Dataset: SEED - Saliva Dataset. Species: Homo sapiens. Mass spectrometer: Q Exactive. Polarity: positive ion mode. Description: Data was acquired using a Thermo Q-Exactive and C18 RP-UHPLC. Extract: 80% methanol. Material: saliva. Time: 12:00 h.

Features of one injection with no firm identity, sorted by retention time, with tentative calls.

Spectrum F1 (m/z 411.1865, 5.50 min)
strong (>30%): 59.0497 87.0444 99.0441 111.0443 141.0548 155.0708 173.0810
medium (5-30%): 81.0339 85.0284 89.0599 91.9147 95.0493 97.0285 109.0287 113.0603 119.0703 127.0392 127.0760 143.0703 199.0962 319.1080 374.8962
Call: Best ion formula, uncertain: C17H31O11+.
Peak formulas, by exact mass: 59.0497 = C3H7O+; 81.0339 = C5H5O+; 85.0284 = C4H5O2+; 87.0444 = C4H7O2+; 89.0599 = C4H9O2+; 95.0493 = C6H7O+; 97.0285 = C5H5O2+; 99.0441 = C5H7O2+; 109.0287 = C6H5O2+; 111.0443 = C6H7O2+; 113.0603 = C6H9O2+; 119.0703 = C5H11O3+; 127.0392 = C6H7O3+; 127.0760 = C7H11O2+; 141.0548 = C7H9O3+; 143.0703 = C7H11O3+; 155.0708 = C8H11O3+; 173.0810 = C8H13O4+; 199.0962 = C10H15O4+

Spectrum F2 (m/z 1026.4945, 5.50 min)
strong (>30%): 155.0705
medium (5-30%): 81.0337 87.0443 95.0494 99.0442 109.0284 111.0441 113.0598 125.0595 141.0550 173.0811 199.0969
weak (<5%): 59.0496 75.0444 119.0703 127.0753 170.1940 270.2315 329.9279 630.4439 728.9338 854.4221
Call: Fragments with one fitting formula: 155.0705 C8H11O3+, 141.0550 C7H9O3+, 113.0598 C6H9O2+, 111.0441 C6H7O2+, 109.0284 C6H5O2+, 99.0442 C5H7O2+, 95.0494 C6H7O+, 87.0443 C4H7O2+, 81.0337 C5H5O+.

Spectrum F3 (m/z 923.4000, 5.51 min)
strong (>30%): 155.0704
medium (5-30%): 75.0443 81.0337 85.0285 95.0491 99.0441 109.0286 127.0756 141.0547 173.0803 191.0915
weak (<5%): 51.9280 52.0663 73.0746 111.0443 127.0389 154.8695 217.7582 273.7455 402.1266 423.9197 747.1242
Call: Fragments with one fitting formula: 155.0704 C8H11O3+, 141.0547 C7H9O3+, 127.0756 C7H11O2+, 109.0286 C6H5O2+, 99.0441 C5H7O2+, 95.0491 C6H7O+, 85.0285 C4H5O2+, 81.0337 C5H5O+, 75.0443 C3H7O2+.

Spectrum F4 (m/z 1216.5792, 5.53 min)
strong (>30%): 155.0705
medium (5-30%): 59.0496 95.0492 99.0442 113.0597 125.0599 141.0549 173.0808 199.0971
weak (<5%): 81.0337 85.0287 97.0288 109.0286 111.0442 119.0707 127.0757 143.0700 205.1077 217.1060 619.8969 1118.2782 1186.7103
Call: Fragments with one fitting formula: 155.0705 C8H11O3+, 141.0549 C7H9O3+, 125.0599 C7H9O2+, 113.0597 C6H9O2+, 99.0442 C5H7O2+, 95.0492 C6H7O+, 59.0496 C3H7O+.

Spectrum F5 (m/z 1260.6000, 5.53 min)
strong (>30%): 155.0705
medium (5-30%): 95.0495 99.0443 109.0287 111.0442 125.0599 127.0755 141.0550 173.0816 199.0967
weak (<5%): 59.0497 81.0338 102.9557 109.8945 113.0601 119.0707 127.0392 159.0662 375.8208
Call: Fragments with one fitting formula: 155.0705 C8H11O3+, 141.0550 C7H9O3+, 127.0755 C7H11O2+, 125.0599 C7H9O2+, 111.0442 C6H7O2+, 109.0287 C6H5O2+, 99.0443 C5H7O2+, 95.0495 C6H7O+.

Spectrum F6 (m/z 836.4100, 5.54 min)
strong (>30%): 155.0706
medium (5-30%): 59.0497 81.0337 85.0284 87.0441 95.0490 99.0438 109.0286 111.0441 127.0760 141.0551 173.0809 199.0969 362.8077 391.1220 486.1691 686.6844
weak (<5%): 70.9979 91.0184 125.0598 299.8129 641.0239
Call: Fragments with one fitting formula: 155.0706 C8H11O3+, 141.0551 C7H9O3+, 127.0760 C7H11O2+, 111.0441 C6H7O2+, 109.0286 C6H5O2+, 87.0441 C4H7O2+, 85.0284 C4H5O2+, 81.0337 C5H5O+, 59.0497 C3H7O+.

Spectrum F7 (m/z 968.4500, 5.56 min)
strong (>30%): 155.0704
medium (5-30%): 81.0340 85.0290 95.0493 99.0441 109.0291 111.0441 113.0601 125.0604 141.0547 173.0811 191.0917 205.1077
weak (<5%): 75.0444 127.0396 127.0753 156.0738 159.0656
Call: Fragments with one fitting formula: 155.0704 C8H11O3+, 141.0547 C7H9O3+, 125.0604 C7H9O2+, 113.0601 C6H9O2+, 111.0441 C6H7O2+, 109.0291 C6H5O2+, 99.0441 C5H7O2+, 95.0493 C6H7O+, 85.0290 C4H5O2+, 81.0340 C5H5O+.

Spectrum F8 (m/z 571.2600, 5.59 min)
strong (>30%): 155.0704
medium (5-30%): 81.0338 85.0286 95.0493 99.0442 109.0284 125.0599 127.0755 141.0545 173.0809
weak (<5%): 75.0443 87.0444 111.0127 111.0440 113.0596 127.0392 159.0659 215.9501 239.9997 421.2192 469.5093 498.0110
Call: Best ion formula, uncertain: C24H43O15+.
Peak formulas, by exact mass: 75.0443 = C3H7O2+; 81.0338 = C5H5O+; 85.0286 = C4H5O2+; 95.0493 = C6H7O+; 99.0442 = C5H7O2+; 109.0284 = C6H5O2+; 125.0599 = C7H9O2+; 127.0755 = C7H11O2+; 141.0545 = C7H9O3+; 155.0704 = C8H11O3+; 173.0809 = C8H13O4+

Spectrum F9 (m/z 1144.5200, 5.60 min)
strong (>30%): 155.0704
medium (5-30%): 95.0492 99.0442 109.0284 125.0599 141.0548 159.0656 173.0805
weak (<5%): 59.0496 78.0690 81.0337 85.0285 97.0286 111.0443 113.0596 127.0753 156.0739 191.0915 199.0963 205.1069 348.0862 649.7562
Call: Best ion formula, uncertain: C54H82NO25+. Another ion of the same compound would help confirm this.
Peak formulas, by exact mass: 95.0492 = C6H7O+; 99.0442 = C5H7O2+; 109.0284 = C6H5O2+; 111.0443 = C6H7O2+; 125.0599 = C7H9O2+; 141.0548 = C7H9O3+; 155.0704 = C8H11O3+; 159.0656 = C7H11O4+; 173.0805 = C8H13O4+

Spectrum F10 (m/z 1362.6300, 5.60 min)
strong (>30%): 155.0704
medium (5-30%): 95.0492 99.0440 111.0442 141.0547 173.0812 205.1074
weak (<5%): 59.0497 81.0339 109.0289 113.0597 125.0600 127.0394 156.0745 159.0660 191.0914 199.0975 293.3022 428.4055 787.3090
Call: Fragments with one fitting formula: 155.0704 C8H11O3+, 141.0547 C7H9O3+, 111.0442 C6H7O2+, 99.0440 C5H7O2+, 95.0492 C6H7O+.

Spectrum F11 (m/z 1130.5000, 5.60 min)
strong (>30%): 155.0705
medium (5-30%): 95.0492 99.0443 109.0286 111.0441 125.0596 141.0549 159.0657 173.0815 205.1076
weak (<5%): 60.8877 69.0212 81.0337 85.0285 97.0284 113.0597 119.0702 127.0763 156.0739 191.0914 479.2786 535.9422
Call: Fragments with one fitting formula: 155.0705 C8H11O3+, 141.0549 C7H9O3+, 111.0441 C6H7O2+, 109.0286 C6H5O2+, 99.0443 C5H7O2+, 95.0492 C6H7O+.

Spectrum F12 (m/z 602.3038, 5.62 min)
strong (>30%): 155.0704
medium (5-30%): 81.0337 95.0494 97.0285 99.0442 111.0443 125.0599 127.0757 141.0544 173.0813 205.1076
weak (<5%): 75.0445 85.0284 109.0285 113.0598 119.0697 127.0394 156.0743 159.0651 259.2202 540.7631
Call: Likely formula C25H44O15 ([M+NH4]+, ion C25H48NO15+).
Peak formulas, by exact mass: 75.0445 = C3H7O2+; 81.0337 = C5H5O+; 95.0494 = C6H7O+; 97.0285 = C5H5O2+; 99.0442 = C5H7O2+; 109.0285 = C6H5O2+; 111.0443 = C6H7O2+; 125.0599 = C7H9O2+; 127.0757 = C7H11O2+; 141.0544 = C7H9O3+; 155.0704 = C8H11O3+; 173.0813 = C8H13O4+; 205.1076 = C9H17O5+

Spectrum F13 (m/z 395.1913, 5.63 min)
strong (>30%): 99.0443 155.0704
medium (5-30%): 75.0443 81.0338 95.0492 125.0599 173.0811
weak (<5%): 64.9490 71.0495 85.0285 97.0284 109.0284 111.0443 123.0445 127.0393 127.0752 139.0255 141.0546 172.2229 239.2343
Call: Likely formula C17H30O10 ([M+H]+, ion C17H31O10+).
Peak formulas, by exact mass: 75.0443 = C3H7O2+; 81.0338 = C5H5O+; 95.0492 = C6H7O+; 99.0443 = C5H7O2+; 109.0284 = C6H5O2+; 125.0599 = C7H9O2+; 127.0752 = C7H11O2+; 141.0546 = C7H9O3+; 155.0704 = C8H11O3+; 173.0811 = C8H13O4+
Possible structures for C17H30O10 [M+H]+ (probability): 10% COCC1OC(OC2C3COC(O3)C(OC)C2OC)C(OC)C(OC)C1O (in silico); 3% COCC1OC(OC2C3COC(O3)C(O)C2OC)C(OC)C(OC)C1OC (in silico); 3% COCC1OC(OC2C=C(OC)C(O)OC2CO)C(OC)C(OC)C1OC; 3% COCC1OC(OC2C3COC(O3)C(OC)C2OC)C(O)C(OC)C1OC (in silico); 81% other

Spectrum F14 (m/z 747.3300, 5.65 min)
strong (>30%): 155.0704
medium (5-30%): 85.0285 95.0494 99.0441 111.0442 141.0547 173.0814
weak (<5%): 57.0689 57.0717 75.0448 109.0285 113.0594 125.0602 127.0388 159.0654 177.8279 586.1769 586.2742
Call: Tentative formulas, best first: C49H47O7+, score 0.09. Fragments with one fitting formula: 155.0704 C8H11O3+, 141.0547 C7H9O3+, 111.0442 C6H7O2+, 99.0441 C5H7O2+, 95.0494 C6H7O+, 85.0285 C4H5O2+.

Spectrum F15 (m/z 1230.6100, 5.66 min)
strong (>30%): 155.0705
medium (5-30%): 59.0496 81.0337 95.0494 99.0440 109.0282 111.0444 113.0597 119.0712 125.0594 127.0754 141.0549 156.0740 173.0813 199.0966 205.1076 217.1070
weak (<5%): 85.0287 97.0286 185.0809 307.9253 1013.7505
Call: Fragments with one fitting formula: 155.0705 C8H11O3+, 141.0549 C7H9O3+, 127.0754 C7H11O2+, 113.0597 C6H9O2+, 111.0444 C6H7O2+, 99.0440 C5H7O2+, 95.0494 C6H7O+, 81.0337 C5H5O+, 59.0496 C3H7O+.

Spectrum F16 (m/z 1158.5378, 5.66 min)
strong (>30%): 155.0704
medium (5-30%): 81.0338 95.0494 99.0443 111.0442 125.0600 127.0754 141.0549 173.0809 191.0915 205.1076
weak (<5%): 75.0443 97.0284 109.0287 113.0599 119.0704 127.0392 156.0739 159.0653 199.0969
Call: Best ion formula, uncertain: C48H88NO30+.
Peak formulas, by exact mass: 81.0338 = C5H5O+; 95.0494 = C6H7O+; 99.0443 = C5H7O2+; 111.0442 = C6H7O2+; 125.0600 = C7H9O2+; 127.0754 = C7H11O2+; 141.0549 = C7H9O3+; 155.0704 = C8H11O3+; 173.0809 = C8H13O4+; 191.0915 = C8H15O5+; 205.1076 = C9H17O5+
Possible structures for C48H84O30 [M+NH4]+ (probability): 30% COCC1OC2OC3C(COC)OC(OC4C(COC)OC(OC5C(COC)OC(OC6C(COC)OC(OC7C(COC)OC(OC1C(O)C2OC)C(OC)C7O)C(OC)C6O)C(OC)C5O)C(OC)C4O)C(OC)C3O; 8% COC1C2OC(CO)C(OC3OC(CO)C(OC4OC(CO)C(OC5OC(CO)C(OC6OC(CO)C(OC7OC(CO)C(O2)C(OC)C7OC)C(OC)C6OC)C(OC)C5OC)C(OC)C4OC)C(OC)C3OC)C1OC; 62% other

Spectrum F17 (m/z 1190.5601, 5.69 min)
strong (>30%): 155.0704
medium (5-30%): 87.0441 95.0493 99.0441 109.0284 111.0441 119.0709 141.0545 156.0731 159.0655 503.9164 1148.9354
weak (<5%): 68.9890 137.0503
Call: Fragments with one fitting formula: 159.0655 C7H11O4+, 155.0704 C8H11O3+, 119.0709 C5H11O3+, 111.0441 C6H7O2+, 109.0284 C6H5O2+, 99.0441 C5H7O2+, 95.0493 C6H7O+, 87.0441 C4H7O2+.

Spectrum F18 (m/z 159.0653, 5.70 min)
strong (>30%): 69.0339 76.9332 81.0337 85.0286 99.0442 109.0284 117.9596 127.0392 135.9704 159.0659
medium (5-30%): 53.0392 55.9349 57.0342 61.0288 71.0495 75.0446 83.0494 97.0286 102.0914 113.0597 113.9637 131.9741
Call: Likely formula C7H10O4 ([M+H]+, ion C7H11O4+).
Peak formulas, by exact mass: 53.0392 = C4H5+ loss of C3H6O4; 57.0342 = C3H5O+ loss of C4H6O3; 61.0288 = C2H5O2+ loss of C5H6O2; 69.0339 = C4H5O+ loss of C3H6O3; 71.0495 = C4H7O+ loss of C3H4O3; 75.0446 = C3H7O2+ loss of C4H4O2; 81.0337 = C5H5O+ loss of C2H6O3; 83.0494 = C5H7O+ loss of C2H4O3; 85.0286 = C4H5O2+ loss of C3H6O2; 97.0286 = C5H5O2+ loss of C2H6O2; 99.0442 = C5H7O2+ loss of C2H4O2; 109.0284 = C6H5O2+ loss of CH6O2; 113.0597 = C6H9O2+ loss of CH2O2; 127.0392 = C6H7O3+ loss of CH4O; 159.0659 = C7H11O4+ precursor

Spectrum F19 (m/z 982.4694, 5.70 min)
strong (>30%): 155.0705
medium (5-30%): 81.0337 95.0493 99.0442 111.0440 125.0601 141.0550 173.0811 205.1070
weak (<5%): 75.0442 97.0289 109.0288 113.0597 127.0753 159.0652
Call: Fragments with one fitting formula: 155.0705 C8H11O3+, 141.0550 C7H9O3+, 125.0601 C7H9O2+, 111.0440 C6H7O2+, 99.0442 C5H7O2+, 95.0493 C6H7O+, 81.0337 C5H5O+.

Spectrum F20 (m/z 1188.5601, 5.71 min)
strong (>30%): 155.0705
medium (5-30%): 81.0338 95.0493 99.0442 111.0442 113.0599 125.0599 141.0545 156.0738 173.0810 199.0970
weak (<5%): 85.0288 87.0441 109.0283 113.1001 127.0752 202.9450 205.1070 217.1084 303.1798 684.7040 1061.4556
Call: Fragments with one fitting formula: 155.0705 C8H11O3+, 125.0599 C7H9O2+, 113.0599 C6H9O2+, 111.0442 C6H7O2+, 99.0442 C5H7O2+, 95.0493 C6H7O+, 81.0338 C5H5O+.

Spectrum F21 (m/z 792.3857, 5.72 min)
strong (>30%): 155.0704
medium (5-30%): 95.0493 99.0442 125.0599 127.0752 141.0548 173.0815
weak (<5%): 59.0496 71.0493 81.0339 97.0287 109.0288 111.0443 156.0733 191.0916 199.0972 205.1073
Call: Fragments with one fitting formula: 155.0704 C8H11O3+, 141.0548 C7H9O3+, 125.0599 C7H9O2+, 99.0442 C5H7O2+, 95.0493 C6H7O+.

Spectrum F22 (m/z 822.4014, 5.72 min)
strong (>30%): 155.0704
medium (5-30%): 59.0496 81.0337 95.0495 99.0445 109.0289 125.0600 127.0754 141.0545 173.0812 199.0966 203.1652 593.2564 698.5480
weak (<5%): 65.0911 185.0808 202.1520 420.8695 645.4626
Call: Fragments with one fitting formula: 155.0704 C8H11O3+, 127.0754 C7H11O2+, 125.0600 C7H9O2+, 109.0289 C6H5O2+, 99.0445 C5H7O2+, 95.0495 C6H7O+, 81.0337 C5H5O+, 59.0496 C3H7O+.
